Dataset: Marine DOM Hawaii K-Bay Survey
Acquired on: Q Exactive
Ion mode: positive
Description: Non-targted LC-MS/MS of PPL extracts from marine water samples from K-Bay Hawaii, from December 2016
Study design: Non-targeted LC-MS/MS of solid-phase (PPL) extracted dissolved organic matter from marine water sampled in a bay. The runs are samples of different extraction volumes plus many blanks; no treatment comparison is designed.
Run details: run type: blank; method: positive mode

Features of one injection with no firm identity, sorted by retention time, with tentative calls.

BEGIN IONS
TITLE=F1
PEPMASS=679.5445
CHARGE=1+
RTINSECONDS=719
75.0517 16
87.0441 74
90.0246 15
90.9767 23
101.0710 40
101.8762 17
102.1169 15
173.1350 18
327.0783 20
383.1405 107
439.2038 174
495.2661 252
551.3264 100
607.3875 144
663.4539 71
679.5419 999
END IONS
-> Formula: undetermined. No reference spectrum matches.

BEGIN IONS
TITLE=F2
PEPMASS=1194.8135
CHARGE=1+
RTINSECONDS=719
83.0495 77 C5H7O+
91.9272 92
107.0492 259 C7H7O+ hydroxybenzyl
163.1119 320 C11H15O+
205.1234 59 C13H17O2+
219.1745 999 C15H23O+
220.1784 61
226.9520 67
563.2279 683
564.2305 97
619.2896 303
675.3547 280 C40H51O9+
676.3552 83
729.2932 242 C41H45O12+
731.4136 227 C44H59O9+
732.4219 76
787.4752 76 C48H67O9+
880.6709 68 C54H90NO8+
END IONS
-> [M+NH4]+ of C73H108O12, probably Antioxidant 1010, CC(C)(C)c1cc(CCC(=O)OCC(COC(=O)CCc2cc(C(C)(C)C)c(O)c(C(C)(C)C)c2)(COC(=O)CCc2cc(C(C)(C)C)c(O)c(C(C)(C)C)c2)COC(=O)CCc2cc(C(C)(C)C)c(O)c(C(C)(C)C)c2)cc(C(C)(C)C)c1O.
Structure candidates for C73H108O12 [M+NH4]+, most likely first: Antioxidant 1010, CC(C)(C)c1cc(CCC(=O)OCC(COC(=O)CCc2cc(C(C)(C)C)c(O)c(C(C)(C)C)c2)(COC(=O)CCc2cc(C(C)(C)C)c(O)c(C(C)(C)C)c2)COC(=O)CCc2cc(C(C)(C)C)c(O)c(C(C)(C)C)c2)cc(C(C)(C)C)c1O (82%); none of these (18%)

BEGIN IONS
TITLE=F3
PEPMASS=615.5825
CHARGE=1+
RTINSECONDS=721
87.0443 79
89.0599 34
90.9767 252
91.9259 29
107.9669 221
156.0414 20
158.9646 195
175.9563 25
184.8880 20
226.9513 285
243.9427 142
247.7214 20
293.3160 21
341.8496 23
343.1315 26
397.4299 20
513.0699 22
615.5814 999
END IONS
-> Likely inorganic or metal-containing ion.

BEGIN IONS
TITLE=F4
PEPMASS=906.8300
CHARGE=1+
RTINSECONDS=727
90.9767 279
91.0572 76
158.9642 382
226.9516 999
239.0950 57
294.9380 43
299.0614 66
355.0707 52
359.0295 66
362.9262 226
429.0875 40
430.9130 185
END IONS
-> Probably not a sample metabolite as such: salt cluster ion, C13H13O26Na14+. This scan alone may not settle the call.

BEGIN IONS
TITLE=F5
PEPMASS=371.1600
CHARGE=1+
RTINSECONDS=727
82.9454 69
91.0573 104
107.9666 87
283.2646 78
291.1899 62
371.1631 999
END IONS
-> Likely siloxane background ion. This scan alone may not settle the call.

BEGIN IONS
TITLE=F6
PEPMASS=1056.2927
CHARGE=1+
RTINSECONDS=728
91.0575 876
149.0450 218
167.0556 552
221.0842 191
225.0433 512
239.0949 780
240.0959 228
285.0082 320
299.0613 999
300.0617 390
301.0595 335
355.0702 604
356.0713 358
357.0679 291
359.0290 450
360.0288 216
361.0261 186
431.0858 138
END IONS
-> Likely siloxane background ion.

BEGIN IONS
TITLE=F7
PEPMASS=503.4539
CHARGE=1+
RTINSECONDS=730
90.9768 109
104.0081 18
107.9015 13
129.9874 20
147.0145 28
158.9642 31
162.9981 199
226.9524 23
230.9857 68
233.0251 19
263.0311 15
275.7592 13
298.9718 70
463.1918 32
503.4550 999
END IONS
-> Ion formula C30H60N2NaO2+; adduct and structure open. Another ion of the same compound would help confirm this.

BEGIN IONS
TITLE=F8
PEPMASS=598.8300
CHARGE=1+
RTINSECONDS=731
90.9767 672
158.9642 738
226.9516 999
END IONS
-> Likely inorganic or metal-containing ion.

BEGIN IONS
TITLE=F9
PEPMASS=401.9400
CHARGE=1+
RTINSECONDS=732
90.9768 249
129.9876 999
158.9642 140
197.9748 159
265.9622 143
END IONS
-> Likely inorganic or metal-containing ion.

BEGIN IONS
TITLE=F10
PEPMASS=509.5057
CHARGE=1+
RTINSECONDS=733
89.0599 227
90.9767 49
133.0860 137
170.0301 164
226.2164 43 C14H28NO+
253.2635 316 C16H33N2+
254.2473 999 C16H32NO+
255.2513 164
271.2732 82 C16H35N2O+
281.2943 256 C18H37N2+
282.2780 966 C18H36NO+
283.1742 68
283.2825 243
299.3049 229 C18H39N2O+
310.3101 68 C20H40NO+ loss of C12H25NO
465.3775 46
509.5042 145 precursor
END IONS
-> Likely N-[2-(tetradecanoylamino)ethyl]hexadecanamide, CCCCCCCCCCCCCCCC(=O)NCCNC(=O)CCCCCCCCCCCCC or a close isomer (C32H64N2O2, [M+H]+).
Structure candidates for C32H64N2O2 [M+H]+, most likely first: N-[2-(tetradecanoylamino)ethyl]hexadecanamide, CCCCCCCCCCCCCCCC(=O)NCCNC(=O)CCCCCCCCCCCCC (78%); none of these (22%)

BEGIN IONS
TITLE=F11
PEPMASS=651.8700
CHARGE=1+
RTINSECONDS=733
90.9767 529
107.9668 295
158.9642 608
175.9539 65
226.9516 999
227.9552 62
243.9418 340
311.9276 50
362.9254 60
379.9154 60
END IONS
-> Likely inorganic or metal-containing ion.

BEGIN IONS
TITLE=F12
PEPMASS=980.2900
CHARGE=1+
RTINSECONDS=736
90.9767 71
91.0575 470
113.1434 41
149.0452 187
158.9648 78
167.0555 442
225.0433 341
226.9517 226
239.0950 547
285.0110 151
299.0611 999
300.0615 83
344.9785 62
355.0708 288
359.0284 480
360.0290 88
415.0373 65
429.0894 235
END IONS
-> Likely siloxane background ion.

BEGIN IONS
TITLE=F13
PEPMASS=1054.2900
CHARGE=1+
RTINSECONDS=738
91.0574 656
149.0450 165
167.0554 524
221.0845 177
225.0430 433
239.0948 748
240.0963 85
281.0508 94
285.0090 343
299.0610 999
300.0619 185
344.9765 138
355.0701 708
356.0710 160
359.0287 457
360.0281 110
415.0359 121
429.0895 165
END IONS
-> Likely siloxane background ion.

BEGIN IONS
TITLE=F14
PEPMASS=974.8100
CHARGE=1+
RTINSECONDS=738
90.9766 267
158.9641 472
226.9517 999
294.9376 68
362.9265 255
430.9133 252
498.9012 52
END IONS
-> Probably not a sample metabolite as such: salt cluster ion, C14H10O24F6Na13+.

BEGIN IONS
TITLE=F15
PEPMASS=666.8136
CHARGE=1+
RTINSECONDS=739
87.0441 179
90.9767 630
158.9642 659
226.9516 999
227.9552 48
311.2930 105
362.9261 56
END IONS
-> Likely inorganic or metal-containing ion.

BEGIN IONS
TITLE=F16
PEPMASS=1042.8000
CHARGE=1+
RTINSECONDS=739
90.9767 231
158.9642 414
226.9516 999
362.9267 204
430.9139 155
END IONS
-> Probably not a sample metabolite as such: salt cluster ion, C15H11O26F6Na14+.

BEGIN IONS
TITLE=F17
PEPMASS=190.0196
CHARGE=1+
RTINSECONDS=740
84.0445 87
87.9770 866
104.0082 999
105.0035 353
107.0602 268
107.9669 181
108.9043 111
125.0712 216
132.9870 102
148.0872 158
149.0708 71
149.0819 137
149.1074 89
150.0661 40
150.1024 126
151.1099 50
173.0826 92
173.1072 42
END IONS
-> Formula: undetermined. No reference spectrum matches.

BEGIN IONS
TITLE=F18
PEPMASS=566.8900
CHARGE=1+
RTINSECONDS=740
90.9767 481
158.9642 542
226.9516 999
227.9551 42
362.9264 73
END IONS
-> Likely inorganic or metal-containing ion.

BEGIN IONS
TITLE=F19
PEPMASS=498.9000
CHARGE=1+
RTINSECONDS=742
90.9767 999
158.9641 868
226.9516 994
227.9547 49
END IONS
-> Probably not a sample metabolite as such: salt cluster ion, C7H3O10F6Na6+.

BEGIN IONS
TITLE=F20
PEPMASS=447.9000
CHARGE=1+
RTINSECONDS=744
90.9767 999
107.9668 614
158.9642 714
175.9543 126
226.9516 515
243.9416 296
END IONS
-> Likely inorganic or metal-containing ion.

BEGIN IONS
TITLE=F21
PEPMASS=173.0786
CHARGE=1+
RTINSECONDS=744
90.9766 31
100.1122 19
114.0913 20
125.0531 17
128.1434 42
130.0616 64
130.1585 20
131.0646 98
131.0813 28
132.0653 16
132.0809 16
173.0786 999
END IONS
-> Ion formula probably C6H14NaO4+. This spectrum alone may not be enough to confirm it.

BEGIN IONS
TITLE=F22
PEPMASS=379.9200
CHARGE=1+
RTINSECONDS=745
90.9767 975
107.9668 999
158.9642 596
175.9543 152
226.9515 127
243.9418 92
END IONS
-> Likely inorganic or metal-containing ion.

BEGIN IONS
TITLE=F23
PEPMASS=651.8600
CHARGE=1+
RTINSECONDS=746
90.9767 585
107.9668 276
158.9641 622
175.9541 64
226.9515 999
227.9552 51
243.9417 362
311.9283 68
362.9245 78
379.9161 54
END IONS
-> Likely inorganic or metal-containing ion.

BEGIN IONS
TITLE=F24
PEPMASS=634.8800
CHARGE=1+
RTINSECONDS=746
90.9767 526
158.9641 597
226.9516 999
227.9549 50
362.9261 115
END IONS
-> Likely inorganic or metal-containing ion.

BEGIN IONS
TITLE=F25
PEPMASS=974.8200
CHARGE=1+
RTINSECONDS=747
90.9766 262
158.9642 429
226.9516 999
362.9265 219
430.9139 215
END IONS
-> Probably not a sample metabolite as such: salt cluster ion, C14H10O24F6Na13+.
